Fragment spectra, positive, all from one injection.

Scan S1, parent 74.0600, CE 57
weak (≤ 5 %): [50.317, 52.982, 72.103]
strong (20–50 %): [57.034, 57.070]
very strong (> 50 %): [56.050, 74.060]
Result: [M+H]+ of C3H7NO; best candidate, uncertain: Aminoacetone, CC(=O)CN. The spectrum may be mixed. It comes off at 718 s.
Candidates for C3H7NO [M+H]+, with the chance of each: Aminoacetone, CC(=O)CN: 0.51; other: 0.49
Fragment ions: 56.050 C3H6N+ (H2O lost); 57.034 C3H5O+ (NH3 lost); 74.060 C3H8NO+ precursor

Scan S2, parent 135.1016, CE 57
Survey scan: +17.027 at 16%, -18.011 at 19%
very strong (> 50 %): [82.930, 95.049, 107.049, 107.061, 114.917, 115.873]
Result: Composition C6H15O3+; not identified further. This scan alone may not settle the call. Some main peaks are unassigned, so the spectrum may be mixed. It comes off at 719 s.

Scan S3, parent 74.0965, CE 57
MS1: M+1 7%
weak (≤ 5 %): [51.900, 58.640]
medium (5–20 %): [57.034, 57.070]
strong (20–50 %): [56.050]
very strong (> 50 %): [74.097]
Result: Ion formula probably C4H12N+. It comes off at 720 s.

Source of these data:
Mass spectrometer: Thermo Q Exactive HF hybrid Orbitrap
Run type: blank
Study: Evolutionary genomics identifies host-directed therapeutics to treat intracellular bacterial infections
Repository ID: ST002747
